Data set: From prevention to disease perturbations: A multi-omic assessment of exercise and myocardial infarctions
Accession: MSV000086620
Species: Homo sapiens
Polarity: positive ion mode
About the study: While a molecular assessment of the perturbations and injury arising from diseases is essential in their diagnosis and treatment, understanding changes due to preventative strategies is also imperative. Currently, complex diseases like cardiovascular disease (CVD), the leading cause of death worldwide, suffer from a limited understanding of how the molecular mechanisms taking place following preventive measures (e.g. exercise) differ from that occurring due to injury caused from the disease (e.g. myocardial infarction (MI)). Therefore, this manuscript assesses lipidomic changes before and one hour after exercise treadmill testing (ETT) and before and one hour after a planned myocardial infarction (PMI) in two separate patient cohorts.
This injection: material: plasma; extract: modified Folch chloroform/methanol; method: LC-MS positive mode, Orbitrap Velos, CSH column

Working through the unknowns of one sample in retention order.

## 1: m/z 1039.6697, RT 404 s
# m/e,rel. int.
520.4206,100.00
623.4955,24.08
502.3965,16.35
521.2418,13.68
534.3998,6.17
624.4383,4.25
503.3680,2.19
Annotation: Ion formula probably C52H101N2O14P2+. This scan alone may not settle the call. Much of the strong signal is not assigned to this ion.

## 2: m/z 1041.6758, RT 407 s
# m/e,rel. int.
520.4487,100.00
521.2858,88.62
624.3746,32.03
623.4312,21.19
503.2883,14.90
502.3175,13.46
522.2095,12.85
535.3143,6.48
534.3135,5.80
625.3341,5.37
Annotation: Ion formula probably C52H101N2O14P2+. What was isolated is the M+2 isotope of that ion.

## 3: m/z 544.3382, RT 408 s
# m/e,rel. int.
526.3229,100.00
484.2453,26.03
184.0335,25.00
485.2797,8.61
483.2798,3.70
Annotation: Ion formula probably C28H51NO7P+. This scan alone may not settle the call.
